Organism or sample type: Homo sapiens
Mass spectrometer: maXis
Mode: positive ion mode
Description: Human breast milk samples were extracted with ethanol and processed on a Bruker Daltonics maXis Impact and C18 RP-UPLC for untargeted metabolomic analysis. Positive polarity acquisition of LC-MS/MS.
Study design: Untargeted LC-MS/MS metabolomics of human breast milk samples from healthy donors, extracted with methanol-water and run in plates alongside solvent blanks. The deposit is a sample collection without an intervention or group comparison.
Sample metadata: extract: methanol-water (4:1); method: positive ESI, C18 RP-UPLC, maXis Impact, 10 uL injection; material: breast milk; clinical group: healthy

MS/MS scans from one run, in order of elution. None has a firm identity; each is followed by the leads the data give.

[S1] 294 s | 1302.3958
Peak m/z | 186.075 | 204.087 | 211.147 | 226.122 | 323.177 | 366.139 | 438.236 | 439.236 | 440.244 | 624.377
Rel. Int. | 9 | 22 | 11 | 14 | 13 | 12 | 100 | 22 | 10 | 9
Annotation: No formula scored well. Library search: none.

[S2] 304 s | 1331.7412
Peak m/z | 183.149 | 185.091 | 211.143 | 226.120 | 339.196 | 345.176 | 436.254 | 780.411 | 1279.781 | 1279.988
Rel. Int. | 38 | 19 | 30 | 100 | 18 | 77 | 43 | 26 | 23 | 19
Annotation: No formula scored well. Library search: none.

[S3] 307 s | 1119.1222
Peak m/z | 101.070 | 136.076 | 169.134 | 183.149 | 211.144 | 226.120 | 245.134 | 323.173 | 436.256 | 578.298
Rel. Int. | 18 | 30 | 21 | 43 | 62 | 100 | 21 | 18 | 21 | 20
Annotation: Small ions: 136.076 C8H10NO+, 101.070 C4H9N2O+. Possible markers: 136.076 (tyrosine immonium). No formula scored well. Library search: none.

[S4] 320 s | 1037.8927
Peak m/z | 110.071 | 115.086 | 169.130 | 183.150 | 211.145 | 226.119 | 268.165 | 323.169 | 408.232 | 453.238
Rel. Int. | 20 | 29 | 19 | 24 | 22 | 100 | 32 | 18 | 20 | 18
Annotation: Small ions: 115.086 C5H11N2O+, 110.071 C5H8N3+. Possible markers: 110.071 (histidine immonium). No formula scored well. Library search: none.

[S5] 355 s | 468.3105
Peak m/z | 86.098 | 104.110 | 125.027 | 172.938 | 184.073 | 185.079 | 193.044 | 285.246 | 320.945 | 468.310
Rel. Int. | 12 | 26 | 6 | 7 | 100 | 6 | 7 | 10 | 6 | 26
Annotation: Best ion formula, uncertain: C22H47NO7P+. Likely class: Glycerophospholipids. (p = 0.66)

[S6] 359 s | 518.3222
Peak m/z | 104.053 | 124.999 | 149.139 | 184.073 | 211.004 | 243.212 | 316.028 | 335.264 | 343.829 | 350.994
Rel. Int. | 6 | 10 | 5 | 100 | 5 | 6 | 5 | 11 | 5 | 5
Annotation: A weak lead: LPC 18:3, C26H48NO7P, [M+H]+. (p = 0.59)
